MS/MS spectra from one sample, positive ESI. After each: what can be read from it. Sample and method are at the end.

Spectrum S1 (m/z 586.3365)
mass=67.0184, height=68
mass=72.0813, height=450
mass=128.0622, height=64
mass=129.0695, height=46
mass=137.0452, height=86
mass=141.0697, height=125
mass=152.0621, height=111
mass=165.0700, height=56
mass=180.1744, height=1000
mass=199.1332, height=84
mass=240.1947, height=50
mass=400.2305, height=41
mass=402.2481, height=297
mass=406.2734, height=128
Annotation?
Neutral losses: C6H12O6 to 406.2734. Low-mass fragments fit 141.0697 C11H9+, 72.0813 C4H10N+, 67.0184 C4H3O+. No formula scored well. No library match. RT = 6.1 min

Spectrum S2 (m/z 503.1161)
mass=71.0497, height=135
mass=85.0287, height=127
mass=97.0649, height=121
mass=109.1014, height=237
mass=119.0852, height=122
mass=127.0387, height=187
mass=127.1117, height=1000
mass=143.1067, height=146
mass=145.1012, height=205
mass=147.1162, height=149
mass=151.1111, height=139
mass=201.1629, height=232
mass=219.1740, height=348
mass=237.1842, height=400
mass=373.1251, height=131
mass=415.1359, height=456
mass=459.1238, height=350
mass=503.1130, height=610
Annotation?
Low-mass fragments fit 147.1162 C11H15+, 145.1012 C11H13+, 119.0852 C9H11+, 109.1014 C8H13+, 97.0649 C6H9O+, 85.0287 C4H5O2+, 71.0497 C4H7O+. Tentative formulas, best first: C20H27N2O9S2+ 0.10. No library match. RT = 6.2 min

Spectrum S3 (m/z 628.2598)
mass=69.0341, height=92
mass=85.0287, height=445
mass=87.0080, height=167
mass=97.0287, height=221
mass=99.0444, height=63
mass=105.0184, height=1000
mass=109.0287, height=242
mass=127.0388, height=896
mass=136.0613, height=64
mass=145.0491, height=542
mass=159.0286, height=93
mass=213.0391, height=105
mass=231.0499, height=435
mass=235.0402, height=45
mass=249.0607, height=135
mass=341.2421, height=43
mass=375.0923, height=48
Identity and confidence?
C29H42NO14+; most likely C29H38O14 as [M+NH4]+. No structure assigned. RT = 6.2 min.
Annotated peaks: 69.0341: C4H5O+ | 85.0287: C4H5O2+ | 87.0080: C3H3O3+ | 97.0287: C5H5O2+ | 99.0444: C5H7O2+ | 105.0184: C3H5O4+ | 109.0287: C6H5O2+ | 127.0388: C6H7O3+ | 145.0491: C6H9O4+ | 159.0286: C6H7O5+ | 213.0391: C9H9O6+ | 231.0499: C9H11O7+ | 249.0607: C9H13O8+ | 375.0923: C15H19O11+

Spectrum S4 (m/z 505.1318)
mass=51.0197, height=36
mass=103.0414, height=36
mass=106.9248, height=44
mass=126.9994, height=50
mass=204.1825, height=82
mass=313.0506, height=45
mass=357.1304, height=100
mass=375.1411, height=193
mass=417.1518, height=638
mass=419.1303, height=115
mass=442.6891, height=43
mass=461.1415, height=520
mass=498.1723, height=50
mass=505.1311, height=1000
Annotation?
Ion formula probably C22H26NaO12+. RT = 6.2 min.
Annotated peaks: 126.9994: C3H4NaO4+ | 357.1304: C18H22NaO6+ | 375.1411: C18H24NaO7+ | 417.1518: C20H26NaO8+ loss of C2O4 | 419.1303: C19H24NaO9+ loss of C3H2O3 | 461.1415: C21H26NaO10+ loss of CO2 | 505.1311: precursor

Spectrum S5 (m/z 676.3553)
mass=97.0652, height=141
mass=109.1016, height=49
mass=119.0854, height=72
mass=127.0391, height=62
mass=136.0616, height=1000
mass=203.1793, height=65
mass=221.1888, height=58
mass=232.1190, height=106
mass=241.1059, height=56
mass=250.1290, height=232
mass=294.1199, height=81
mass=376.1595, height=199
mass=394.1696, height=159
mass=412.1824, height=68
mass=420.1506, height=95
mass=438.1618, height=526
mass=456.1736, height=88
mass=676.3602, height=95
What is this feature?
Ion formula probably C32H54NO14+. Another ion of the same compound would help confirm this. RT = 6.3 min.
Annotated peaks: 97.0652: C6H9O+ | 109.1016: C8H13+ | 119.0854: C9H11+ | 127.0391: C6H7O3+ | 203.1793: C15H23+ | 232.1190: C10H18NO5+ | 250.1290: C10H20NO6+ | 294.1199: C11H20NO8+ | 376.1595: C16H26NO9+ | 394.1696: C16H28NO10+ | 412.1824: C16H30NO11+ | 420.1506: C17H26NO11+ | 438.1618: C17H28NO12+ | 456.1736: C17H30NO13+ | 676.3602: precursor

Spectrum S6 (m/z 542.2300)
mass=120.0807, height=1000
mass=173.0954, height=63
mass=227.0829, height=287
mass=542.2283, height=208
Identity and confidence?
Low-mass fragments fit 120.0807 C8H10N+. Tentative formulas, best first: C29H37NO7P+ 0.34. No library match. RT = 6.3 min

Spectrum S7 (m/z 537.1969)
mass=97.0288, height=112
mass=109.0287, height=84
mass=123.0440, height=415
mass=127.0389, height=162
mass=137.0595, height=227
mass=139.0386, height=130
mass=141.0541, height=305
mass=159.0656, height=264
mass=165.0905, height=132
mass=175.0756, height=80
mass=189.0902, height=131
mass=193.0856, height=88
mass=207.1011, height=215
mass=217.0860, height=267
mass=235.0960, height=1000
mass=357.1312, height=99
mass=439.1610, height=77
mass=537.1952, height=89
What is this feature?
Ion formula probably C26H33O12+. RT = 6.5 min.
Annotated peaks: 97.0288: C5H5O2+ | 109.0287: C6H5O2+ | 123.0440: C7H7O2+ | 127.0389: C6H7O3+ | 137.0595: C8H9O2+ | 139.0386: C7H7O3+ | 141.0541: C7H9O3+ | 159.0656: C7H11O4+ | 165.0905: C10H13O2+ | 175.0756: C11H11O2+ | 189.0902: C12H13O2+ | 193.0856: C11H13O3+ | 207.1011: C12H15O3+ | 217.0860: C13H13O3+ | 235.0960: C13H15O4+ | 439.1610: C21H27O10+ loss of C5H6O2 | 537.1952: precursor

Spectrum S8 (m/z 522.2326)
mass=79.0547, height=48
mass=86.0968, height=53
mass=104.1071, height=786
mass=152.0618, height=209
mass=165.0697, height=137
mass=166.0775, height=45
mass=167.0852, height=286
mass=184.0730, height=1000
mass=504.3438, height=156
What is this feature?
Tentative formulas, best first: C26H36NO10+ 0.65. If C26H36NO10+: fragments: 167.0852 C13H11+, 165.0697 C13H9+, 79.0547 C6H7+. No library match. RT = 6.6 min

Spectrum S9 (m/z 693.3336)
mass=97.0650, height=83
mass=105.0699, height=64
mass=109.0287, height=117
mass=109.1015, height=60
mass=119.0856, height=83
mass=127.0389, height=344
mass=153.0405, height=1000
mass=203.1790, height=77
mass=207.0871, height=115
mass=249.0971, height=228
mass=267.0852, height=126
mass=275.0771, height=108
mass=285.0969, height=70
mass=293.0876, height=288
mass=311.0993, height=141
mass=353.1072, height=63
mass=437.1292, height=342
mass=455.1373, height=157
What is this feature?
Ion formula probably C32H53O16+. RT = 6.7 min.
Annotated peaks: 97.0650: C6H9O+ | 105.0699: C8H9+ | 109.0287: C6H5O2+ | 109.1015: C8H13+ | 119.0856: C9H11+ | 127.0389: C6H7O3+ | 153.0405: C4H9O6+ | 203.1790: C15H23+ | 207.0871: C8H15O6+ | 249.0971: C10H17O7+ | 267.0852: C13H15O6+ | 275.0771: C11H15O8+ | 285.0969: C13H17O7+ | 293.0876: C11H17O9+ | 353.1072: C13H21O11+ | 437.1292: C17H25O13+

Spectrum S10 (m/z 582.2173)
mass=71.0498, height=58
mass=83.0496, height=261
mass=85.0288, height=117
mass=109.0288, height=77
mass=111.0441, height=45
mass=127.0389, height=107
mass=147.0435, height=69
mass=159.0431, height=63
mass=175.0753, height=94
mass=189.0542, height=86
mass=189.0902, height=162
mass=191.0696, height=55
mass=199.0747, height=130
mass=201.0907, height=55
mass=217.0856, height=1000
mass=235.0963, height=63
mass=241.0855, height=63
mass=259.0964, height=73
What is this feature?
Ion formula probably C27H36NO13+. RT = 6.7 min.
Annotated peaks: 71.0498: C4H7O+ | 83.0496: C5H7O+ | 85.0288: C4H5O2+ | 109.0288: C6H5O2+ | 111.0441: C6H7O2+ | 127.0389: C6H7O3+ | 147.0435: C9H7O2+ | 175.0753: C11H11O2+ | 189.0542: C11H9O3+ | 189.0902: C12H13O2+ | 191.0696: C11H11O3+ | 199.0747: C13H11O2+ | 201.0907: C13H13O2+ | 217.0856: C13H13O3+ | 235.0963: C13H15O4+ | 241.0855: C15H13O3+ | 259.0964: C15H15O4+

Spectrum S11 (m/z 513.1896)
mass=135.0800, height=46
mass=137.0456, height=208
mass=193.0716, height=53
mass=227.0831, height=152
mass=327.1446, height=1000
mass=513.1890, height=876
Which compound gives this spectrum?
C26H30ClN4O5+; most likely C26H29ClN4O5 as [M+H]+. No structure assigned. RT = 6.7 min.
Annotated peaks: 135.0800: C9H11O+ | 137.0456: C5H5N4O+ | 193.0716: C8H9N4O2+ | 227.0831: C12H16ClO2+ | 513.1890: precursor
Ranked candidates for C26H29ClN4O5 [M+H]+: CC(C)(c1ccc(OCC(O)CCl)cc1)c1ccc(OCC(O)Cn2cnc3c(=O)[nH]cnc32)cc1 (in silico) (19%) | something else (81%)

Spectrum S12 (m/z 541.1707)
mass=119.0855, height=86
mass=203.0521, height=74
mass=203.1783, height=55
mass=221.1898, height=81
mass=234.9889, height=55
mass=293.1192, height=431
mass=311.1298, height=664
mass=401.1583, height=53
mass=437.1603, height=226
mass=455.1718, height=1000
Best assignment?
Neutral losses: C3H2O3 to 455.1718. Low-mass fragments fit 119.0855 C9H11+. No formula scored well. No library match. RT = 6.8 min

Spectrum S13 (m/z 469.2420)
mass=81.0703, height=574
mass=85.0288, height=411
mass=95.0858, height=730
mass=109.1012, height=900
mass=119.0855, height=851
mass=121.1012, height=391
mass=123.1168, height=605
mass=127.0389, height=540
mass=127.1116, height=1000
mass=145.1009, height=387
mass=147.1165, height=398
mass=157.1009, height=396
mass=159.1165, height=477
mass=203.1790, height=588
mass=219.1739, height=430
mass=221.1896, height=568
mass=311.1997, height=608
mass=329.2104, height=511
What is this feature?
Ion formula probably C24H37O9+. RT = 6.8 min.
Annotated peaks: 81.0703: C6H9+ | 85.0288: C4H5O2+ | 95.0858: C7H11+ | 109.1012: C8H13+ | 119.0855: C9H11+ | 121.1012: C9H13+ | 123.1168: C9H15+ | 127.0389: C6H7O3+ | 127.1116: C8H15O+ | 145.1009: C11H13+ | 147.1165: C11H15+ | 157.1009: C12H13+ | 159.1165: C12H15+ | 203.1790: C15H23+ | 219.1739: C15H23O+ | 221.1896: C15H25O+ | 311.1997: C21H27O2+ | 329.2104: C21H29O3+

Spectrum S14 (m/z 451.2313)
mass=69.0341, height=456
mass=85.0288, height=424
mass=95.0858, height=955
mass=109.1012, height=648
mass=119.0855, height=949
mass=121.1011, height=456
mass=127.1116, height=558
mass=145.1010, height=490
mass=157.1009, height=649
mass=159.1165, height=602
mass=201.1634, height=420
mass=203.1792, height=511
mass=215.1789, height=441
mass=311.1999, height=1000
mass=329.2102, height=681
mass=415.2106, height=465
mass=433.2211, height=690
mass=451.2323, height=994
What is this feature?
Ion formula probably C24H35O8+. RT = 6.8 min.
Annotated peaks: 69.0341: C4H5O+ | 85.0288: C4H5O2+ | 95.0858: C7H11+ | 109.1012: C8H13+ | 119.0855: C9H11+ | 121.1011: C9H13+ | 127.1116: C8H15O+ | 145.1010: C11H13+ | 157.1009: C12H13+ | 159.1165: C12H15+ | 201.1634: C15H21+ | 203.1792: C15H23+ | 215.1789: C16H23+ | 311.1999: C21H27O2+ | 329.2102: C21H29O3+ | 415.2106: C24H31O6+ loss of 2 H2O | 433.2211: C24H33O7+ loss of H2O | 451.2323: precursor

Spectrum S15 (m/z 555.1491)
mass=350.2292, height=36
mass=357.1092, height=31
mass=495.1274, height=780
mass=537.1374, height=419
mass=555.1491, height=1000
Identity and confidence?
Neutral losses: H2O to 537.1374, C2H4O2 to 495.1274. No formula scored well. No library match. RT = 7.0 min

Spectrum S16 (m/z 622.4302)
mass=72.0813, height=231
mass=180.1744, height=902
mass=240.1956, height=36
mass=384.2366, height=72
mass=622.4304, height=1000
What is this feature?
Tentative formulas, best first: C35H60NO8+ 0.58. If C35H60NO8+: peaks explained: 384.2366 C20H34NO6+, 240.1956 C14H26NO2+, 180.1744 C12H22N+, 72.0813 C4H10N+. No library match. RT = 7.1 min

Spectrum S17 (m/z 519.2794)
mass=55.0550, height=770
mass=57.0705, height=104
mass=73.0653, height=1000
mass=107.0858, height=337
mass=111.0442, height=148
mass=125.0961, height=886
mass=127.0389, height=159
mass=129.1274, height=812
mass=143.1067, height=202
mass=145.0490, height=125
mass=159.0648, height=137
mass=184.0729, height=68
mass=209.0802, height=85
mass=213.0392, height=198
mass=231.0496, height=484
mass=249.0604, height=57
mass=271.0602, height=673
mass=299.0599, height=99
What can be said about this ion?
Ion formula probably C25H43O11+. Another ion of the same compound would help confirm this. RT = 7.3 min.
Annotated peaks: 55.0550: C4H7+ | 57.0705: C4H9+ | 73.0653: C4H9O+ | 107.0858: C8H11+ | 111.0442: C6H7O2+ | 125.0961: C8H13O+ | 127.0389: C6H7O3+ | 129.1274: C8H17O+ | 143.1067: C8H15O2+ | 145.0490: C6H9O4+ | 159.0648: C7H11O4+ | 209.0802: C11H13O4+ | 213.0392: C9H9O6+ | 231.0496: C9H11O7+ | 249.0604: C9H13O8+ | 271.0602: C15H11O5+ | 299.0599: C9H15O11+

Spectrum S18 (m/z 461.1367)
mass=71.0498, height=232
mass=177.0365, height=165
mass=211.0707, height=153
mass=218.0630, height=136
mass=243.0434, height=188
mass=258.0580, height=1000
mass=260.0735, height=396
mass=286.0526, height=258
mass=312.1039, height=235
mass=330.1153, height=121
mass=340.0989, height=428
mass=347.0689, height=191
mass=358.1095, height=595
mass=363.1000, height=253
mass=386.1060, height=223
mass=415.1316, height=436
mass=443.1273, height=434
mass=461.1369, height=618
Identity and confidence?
Neutral losses: H2O to 443.1273, CH2O2 to 415.1316, C2H5NO2 to 386.1060, C8H13NO5 to 258.0580. Low-mass fragments fit 71.0498 C4H7O+. Tentative formulas, best first: C22H25N2O7S+ 0.40. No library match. RT = 7.3 min

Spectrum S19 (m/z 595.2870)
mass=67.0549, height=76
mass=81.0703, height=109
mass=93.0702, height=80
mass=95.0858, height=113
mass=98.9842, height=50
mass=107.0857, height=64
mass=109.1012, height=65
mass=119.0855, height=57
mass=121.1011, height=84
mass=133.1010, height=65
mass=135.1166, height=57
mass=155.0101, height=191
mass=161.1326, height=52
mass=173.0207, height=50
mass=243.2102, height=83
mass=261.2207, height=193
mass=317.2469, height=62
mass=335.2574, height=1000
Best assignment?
Likely the lipid LPI 18:3 (C27H47O12P, [M+H]+). RT = 8.5 min.
Annotated peaks: 67.0549: C5H7+ | 81.0703: C6H9+ | 93.0702: C7H9+ | 95.0858: C7H11+ | 98.9842: H4O4P+ | 107.0857: C8H11+ | 109.1012: C8H13+ | 119.0855: C9H11+ | 121.1011: C9H13+ | 133.1010: C10H13+ | 135.1166: C10H15+ | 155.0101: C3H8O5P+ | 161.1326: C12H17+ | 173.0207: C3H10O6P+ | 243.2102: C18H27+ | 261.2207: C18H29O+ | 317.2469: C21H33O2+ | 335.2574: C21H35O3+

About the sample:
Sample origin: Chamaemelum nobile
Instrument: Orbitrap Fusion
Setting: botanical garden, adult live plants
Material: flower
Data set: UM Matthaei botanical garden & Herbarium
